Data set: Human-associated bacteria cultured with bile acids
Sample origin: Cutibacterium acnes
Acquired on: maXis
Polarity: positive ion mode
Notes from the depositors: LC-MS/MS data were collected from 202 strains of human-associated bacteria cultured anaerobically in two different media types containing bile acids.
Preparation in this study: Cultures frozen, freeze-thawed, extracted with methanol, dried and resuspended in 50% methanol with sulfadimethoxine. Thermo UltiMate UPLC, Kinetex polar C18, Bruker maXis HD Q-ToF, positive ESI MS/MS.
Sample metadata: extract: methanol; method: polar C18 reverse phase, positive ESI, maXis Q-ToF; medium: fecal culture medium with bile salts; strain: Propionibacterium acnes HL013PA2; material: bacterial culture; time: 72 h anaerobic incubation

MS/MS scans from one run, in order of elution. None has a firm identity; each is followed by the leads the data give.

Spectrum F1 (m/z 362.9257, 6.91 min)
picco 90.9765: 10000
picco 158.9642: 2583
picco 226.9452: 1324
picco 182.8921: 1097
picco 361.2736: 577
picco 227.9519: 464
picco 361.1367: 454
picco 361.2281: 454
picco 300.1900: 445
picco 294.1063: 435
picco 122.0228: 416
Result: Likely inorganic or metal-containing ion. (p = 0.80)

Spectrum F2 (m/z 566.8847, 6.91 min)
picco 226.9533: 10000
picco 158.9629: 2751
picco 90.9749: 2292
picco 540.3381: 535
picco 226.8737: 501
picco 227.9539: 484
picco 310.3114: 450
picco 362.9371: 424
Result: Likely inorganic or metal-containing ion. (p = 0.80)

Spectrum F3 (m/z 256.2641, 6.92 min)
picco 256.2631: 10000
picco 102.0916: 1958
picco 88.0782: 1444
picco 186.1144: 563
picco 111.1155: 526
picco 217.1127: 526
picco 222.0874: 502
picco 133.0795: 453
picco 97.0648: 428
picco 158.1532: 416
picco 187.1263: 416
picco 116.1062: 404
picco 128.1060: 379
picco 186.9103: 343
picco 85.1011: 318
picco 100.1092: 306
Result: C16H34NO+; most likely C16H33NO as [M+H]+. No structure assigned.

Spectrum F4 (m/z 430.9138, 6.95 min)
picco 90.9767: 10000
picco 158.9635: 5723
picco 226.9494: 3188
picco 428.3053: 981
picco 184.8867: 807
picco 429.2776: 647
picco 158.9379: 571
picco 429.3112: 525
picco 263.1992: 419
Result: Probably not a sample metabolite as such: salt cluster ion, C6H6O12Na7+. (p = 0.84)

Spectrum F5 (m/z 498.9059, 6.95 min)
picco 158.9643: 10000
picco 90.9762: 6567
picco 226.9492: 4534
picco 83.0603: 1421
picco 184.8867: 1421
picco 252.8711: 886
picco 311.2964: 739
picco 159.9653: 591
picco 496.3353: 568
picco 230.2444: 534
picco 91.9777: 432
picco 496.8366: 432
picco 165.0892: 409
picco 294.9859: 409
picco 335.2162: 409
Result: Probably not a sample metabolite as such: salt cluster ion, C7H3O10F6Na6+. (p = 0.96)

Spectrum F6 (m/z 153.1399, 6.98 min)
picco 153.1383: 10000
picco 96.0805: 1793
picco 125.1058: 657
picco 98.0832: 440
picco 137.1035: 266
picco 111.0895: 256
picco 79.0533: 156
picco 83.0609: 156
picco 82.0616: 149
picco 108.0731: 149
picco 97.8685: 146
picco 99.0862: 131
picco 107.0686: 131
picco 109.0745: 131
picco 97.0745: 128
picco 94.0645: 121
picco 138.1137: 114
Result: By mass alone: 96.0805 C6H10N+, 94.0645 C6H8N+, 83.0609 C4H7N2+.

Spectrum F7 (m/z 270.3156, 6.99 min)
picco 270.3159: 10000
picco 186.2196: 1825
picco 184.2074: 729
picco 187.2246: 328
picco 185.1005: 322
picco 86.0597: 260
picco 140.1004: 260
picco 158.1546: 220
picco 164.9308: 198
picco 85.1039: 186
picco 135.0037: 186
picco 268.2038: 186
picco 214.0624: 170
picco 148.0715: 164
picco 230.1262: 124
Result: Ion formula C18H40N+; adduct and structure open. This scan alone may not settle the call.

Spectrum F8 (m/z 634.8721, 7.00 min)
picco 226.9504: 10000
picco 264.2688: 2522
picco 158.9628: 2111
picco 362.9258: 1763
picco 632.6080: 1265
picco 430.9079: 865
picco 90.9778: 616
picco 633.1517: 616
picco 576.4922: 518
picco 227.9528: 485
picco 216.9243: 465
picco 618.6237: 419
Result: Likely inorganic or metal-containing ion. (p = 0.65)

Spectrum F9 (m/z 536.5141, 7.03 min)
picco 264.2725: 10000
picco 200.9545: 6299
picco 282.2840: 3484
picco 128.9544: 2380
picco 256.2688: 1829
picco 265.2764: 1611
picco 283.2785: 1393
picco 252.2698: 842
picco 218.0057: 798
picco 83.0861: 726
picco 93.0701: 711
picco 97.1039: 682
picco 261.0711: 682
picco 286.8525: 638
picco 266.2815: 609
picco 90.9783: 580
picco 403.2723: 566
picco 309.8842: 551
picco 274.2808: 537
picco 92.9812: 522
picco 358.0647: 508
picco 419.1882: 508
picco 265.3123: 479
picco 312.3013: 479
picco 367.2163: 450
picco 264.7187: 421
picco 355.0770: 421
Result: By mass alone: 93.0701 C7H9+, 83.0861 C6H11+.
